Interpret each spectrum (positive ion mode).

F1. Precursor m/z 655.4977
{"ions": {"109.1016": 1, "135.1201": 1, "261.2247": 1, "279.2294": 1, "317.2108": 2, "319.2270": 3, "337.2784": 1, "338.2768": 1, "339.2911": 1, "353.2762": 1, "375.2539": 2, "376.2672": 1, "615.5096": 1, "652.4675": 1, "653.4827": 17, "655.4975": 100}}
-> Ion formula probably C39H68NaO6+. Elutes at 10.5 min.

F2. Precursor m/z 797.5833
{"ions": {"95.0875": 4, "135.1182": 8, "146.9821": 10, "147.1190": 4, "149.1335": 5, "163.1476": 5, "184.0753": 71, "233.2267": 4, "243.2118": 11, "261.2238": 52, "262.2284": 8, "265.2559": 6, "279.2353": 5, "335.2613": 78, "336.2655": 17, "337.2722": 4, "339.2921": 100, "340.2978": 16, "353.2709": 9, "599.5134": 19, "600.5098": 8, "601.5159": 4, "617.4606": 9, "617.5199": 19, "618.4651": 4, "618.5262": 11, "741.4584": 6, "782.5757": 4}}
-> Ion formula probably C44H82N2O8P+. Another ion of the same compound would help confirm this. Elutes at 10.0 min.
Assigned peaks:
- 135.1182 = C10H15+
- 149.1335 = C11H17+
- 163.1476 = C12H19+
- 243.2118 = C18H27+
- 261.2238 = C18H29O+

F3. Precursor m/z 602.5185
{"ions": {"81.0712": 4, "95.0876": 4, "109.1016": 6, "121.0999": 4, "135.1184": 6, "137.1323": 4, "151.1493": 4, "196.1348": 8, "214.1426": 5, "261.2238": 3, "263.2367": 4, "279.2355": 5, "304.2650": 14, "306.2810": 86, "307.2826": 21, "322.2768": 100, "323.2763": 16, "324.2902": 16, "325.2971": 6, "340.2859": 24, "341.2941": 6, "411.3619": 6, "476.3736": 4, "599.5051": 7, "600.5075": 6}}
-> Small ions: 135.1184 C10H15+, 109.1016 C8H13+. Elutes at 10.7 min.

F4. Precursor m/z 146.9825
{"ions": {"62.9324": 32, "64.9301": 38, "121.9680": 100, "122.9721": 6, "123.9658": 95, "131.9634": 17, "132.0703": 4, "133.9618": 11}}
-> Likely inorganic or metal-containing ion. Elutes at 11.3 min.

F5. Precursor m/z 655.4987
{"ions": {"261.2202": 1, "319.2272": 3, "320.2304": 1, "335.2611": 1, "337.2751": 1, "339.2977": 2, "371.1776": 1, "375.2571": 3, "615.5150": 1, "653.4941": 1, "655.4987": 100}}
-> Ion formula probably C39H68NaO6+. This scan alone may not settle the call. Elutes at 10.8 min.
Assigned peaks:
- 335.2611 = C21H35O3+
- 375.2571 = C23H35O4+

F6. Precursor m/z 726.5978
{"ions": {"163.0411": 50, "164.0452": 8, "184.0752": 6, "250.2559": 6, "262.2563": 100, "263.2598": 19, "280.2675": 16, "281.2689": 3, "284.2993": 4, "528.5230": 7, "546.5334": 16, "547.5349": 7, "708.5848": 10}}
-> Composition C42H80NO8+; not identified further. Much of the strong signal is not assigned to this ion. Elutes at 10.8 min.

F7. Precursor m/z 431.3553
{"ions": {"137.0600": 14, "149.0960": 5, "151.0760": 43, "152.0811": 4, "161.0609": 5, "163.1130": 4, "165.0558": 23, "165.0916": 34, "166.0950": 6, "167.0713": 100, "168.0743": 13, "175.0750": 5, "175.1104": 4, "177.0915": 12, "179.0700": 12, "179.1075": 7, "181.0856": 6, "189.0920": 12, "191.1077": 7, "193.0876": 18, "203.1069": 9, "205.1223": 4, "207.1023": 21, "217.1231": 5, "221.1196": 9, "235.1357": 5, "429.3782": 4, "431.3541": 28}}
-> Ion formula probably C28H47O3+. This scan alone may not settle the call. Elutes at 10.7 min.
Assigned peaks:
- 137.0600 = C8H9O2+
- 149.0960 = C10H13O+
- 151.0760 = C9H11O2+
- 161.0609 = C10H9O2+
- 165.0558 = C9H9O3+
- 165.0916 = C10H13O2+
- 167.0713 = C9H11O3+
- 175.0750 = C11H11O2+
- 177.0915 = C11H13O2+
- 179.0700 = C10H11O3+
- 179.1075 = C11H15O2+
- 181.0856 = C10H13O3+
- 189.0920 = C12H13O2+
- 191.1077 = C12H15O2+
- 193.0876 = C11H13O3+
- 203.1069 = C13H15O2+
- 205.1223 = C13H17O2+
- 207.1023 = C12H15O3+
- 217.1231 = C14H17O2+
- 221.1196 = C13H17O3+
- 235.1357 = C14H19O3+
- 431.3541 = C28H47O3+ (precursor)
Chance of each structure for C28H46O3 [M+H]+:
- CC1=C(C)C2=C(CCC(C)(CCCC(C)CCCC(C)CCCC(C)C)O2)C(=O)C1=O: 6%
- CC(=CCC1=C(O)C(C)=C(C)C(=O)C1=O)CCCC(C)CCCC(C)CCCC(C)C: 3%
- Cc1c(O)cc2c(c1C)OC(C)(CCCC(C)CCCC(C)CCCC(C)C)CC2=O: 3%
- other: 88%

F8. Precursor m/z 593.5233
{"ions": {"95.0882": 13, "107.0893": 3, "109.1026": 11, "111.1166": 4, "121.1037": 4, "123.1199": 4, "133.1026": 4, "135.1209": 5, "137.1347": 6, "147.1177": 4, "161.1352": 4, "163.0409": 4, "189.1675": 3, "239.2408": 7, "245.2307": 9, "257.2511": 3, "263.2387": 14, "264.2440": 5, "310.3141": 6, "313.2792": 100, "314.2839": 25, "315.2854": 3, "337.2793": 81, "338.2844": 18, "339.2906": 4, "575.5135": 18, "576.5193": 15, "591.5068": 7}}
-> Mass differences fit H2O to 575.5135. Small ions: 109.1026 C8H13+. Elutes at 11.2 min.

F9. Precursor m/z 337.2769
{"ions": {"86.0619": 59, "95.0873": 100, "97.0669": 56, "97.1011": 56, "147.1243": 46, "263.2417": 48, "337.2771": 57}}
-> Ion formula probably C21H37O3+. Possibly formed in the source. Elutes at 10.3 min.

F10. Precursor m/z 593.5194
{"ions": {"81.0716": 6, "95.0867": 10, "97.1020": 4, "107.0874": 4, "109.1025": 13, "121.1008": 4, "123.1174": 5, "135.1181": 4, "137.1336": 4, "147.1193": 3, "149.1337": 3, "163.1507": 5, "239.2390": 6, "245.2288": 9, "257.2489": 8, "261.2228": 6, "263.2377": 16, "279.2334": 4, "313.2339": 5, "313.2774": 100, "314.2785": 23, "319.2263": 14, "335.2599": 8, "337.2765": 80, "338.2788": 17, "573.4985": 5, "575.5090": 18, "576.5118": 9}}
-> Ion formula probably C37H69O5+. Elutes at 10.3 min.
Assigned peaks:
- 81.0716 = C6H9+
- 95.0867 = C7H11+
- 109.1025 = C8H13+
- 121.1008 = C9H13+
- 123.1174 = C9H15+
- 135.1181 = C10H15+
- 239.2390 = C16H31O+
- 245.2288 = C18H29+
- 257.2489 = C16H33O2+
- 261.2228 = C18H29O+
- 263.2377 = C18H31O+
- 313.2774 = C19H37O3+
- 319.2263 = C20H31O3+
- 335.2599 = C21H35O3+
- 337.2765 = C21H37O3+
- 575.5090 = C37H67O4+

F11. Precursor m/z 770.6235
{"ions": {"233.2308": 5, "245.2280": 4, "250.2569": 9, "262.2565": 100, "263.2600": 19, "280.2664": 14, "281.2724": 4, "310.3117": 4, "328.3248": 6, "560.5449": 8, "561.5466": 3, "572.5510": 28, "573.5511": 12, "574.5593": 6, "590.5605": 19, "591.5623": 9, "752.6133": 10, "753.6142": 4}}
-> Composition C44H84NO9+; not identified further. Elutes at 11.2 min.

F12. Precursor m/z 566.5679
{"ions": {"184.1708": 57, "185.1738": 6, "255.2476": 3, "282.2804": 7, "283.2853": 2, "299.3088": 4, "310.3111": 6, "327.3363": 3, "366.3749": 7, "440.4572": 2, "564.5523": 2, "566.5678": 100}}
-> C35H72N3O2+; most likely C35H71N3O2 as [M+H]+. No structure assigned. This scan alone may not settle the call. Elutes at 10.0 min.
Assigned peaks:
- 184.1708 = C11H22NO+
- 282.2804 = C18H36NO+
- 299.3088 = C18H39N2O+
- 310.3111 = C20H40NO+
- 327.3363 = C20H43N2O+
- 366.3749 = C24H48NO+
- 566.5678 = C35H72N3O2+ (precursor)
Chance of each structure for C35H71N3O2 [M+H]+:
- CCCCCCCCCCCCCCCCCCCC(=O)NCCCCNCCCNC(=O)CCCCCCC (in silico): 10%
- other: 90%

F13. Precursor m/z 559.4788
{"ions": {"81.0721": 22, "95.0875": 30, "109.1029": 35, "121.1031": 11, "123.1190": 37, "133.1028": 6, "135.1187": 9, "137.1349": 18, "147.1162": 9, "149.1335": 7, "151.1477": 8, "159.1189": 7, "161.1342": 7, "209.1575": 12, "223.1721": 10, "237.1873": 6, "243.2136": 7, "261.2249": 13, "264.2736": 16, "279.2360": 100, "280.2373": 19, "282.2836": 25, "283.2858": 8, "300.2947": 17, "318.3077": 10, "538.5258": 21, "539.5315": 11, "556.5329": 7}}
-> Small ions: 149.1335 C11H17+, 109.1029 C8H13+. Elutes at 11.0 min.

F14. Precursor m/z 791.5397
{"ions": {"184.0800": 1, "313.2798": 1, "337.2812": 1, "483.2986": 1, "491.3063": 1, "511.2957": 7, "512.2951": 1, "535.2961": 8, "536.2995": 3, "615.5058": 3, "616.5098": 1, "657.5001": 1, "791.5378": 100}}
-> Ion formula probably C44H80KO9+. Another ion of the same compound would help confirm this. Elutes at 11.0 min.

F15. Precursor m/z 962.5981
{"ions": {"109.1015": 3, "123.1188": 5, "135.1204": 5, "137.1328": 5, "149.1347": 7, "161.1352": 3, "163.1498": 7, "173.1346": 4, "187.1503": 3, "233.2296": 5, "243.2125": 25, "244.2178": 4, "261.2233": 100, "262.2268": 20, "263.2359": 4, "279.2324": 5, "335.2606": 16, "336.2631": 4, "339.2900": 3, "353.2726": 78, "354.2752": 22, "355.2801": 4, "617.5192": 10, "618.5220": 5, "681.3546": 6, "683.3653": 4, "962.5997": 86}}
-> Small ions: 163.1498 C12H19+, 137.1328 C10H17+. Elutes at 10.0 min.

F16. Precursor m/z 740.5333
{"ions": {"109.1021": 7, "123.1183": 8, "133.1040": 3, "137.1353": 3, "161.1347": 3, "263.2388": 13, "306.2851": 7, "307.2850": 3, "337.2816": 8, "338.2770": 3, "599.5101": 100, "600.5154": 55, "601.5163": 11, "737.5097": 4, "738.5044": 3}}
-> Mass differences fit C2H8NO4P to 599.5101. Small ions: 123.1183 C9H15+, 109.1021 C8H13+. Elutes at 11.5 min.

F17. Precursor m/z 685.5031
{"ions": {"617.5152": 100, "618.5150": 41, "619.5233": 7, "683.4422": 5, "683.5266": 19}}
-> Tentative formulas, best first: C46H69O2S+ (74% of fragment height). Elutes at 12.7 min.

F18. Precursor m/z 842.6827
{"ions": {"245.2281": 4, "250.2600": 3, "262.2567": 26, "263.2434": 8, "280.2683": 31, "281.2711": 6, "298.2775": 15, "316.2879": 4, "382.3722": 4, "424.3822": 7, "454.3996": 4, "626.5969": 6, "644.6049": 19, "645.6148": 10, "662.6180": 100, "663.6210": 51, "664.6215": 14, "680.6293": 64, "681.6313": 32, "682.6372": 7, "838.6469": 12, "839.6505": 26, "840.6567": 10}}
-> Mass differences fit C6H10O5 to 680.6293, C6H12O6 to 662.6180. Elutes at 11.4 min.

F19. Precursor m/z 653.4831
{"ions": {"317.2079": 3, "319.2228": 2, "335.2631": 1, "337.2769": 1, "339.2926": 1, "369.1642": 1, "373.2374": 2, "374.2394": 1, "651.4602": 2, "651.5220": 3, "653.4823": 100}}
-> Ion formula probably C39H66NaO6+. This scan alone may not settle the call. Elutes at 10.6 min.
Assigned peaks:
- 317.2079 = C18H30NaO3+
- 319.2228 = C18H32NaO3+
- 337.2769 = C21H37O3+
- 339.2926 = C21H39O3+
- 653.4823 = C39H66NaO6+ (precursor)

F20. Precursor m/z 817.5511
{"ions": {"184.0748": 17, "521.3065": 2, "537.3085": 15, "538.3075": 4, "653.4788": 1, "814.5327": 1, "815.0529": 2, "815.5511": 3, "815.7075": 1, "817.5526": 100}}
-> Ion formula probably C44H79N2NaO8P+. Another ion of the same compound would help confirm this. Elutes at 10.1 min.

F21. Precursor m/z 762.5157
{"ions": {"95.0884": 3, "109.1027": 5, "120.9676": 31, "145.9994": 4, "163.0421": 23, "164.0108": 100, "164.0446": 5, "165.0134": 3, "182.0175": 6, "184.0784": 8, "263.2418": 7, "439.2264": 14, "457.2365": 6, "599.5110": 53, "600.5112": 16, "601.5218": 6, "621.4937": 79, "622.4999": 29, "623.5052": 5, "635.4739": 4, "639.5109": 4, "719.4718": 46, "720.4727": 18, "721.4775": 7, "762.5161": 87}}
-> Mass differences fit C2H8NO4P to 621.4937. Small ions: 109.1027 C8H13+. Elutes at 11.0 min.

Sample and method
Source given for the study: food metagenome
Mass spectrometer: maXis
Study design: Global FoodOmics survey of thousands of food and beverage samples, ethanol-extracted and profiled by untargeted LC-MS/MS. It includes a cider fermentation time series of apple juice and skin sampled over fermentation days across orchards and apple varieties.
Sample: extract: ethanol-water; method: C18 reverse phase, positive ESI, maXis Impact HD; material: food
Title: GFOP - Food - Plate1-26;28
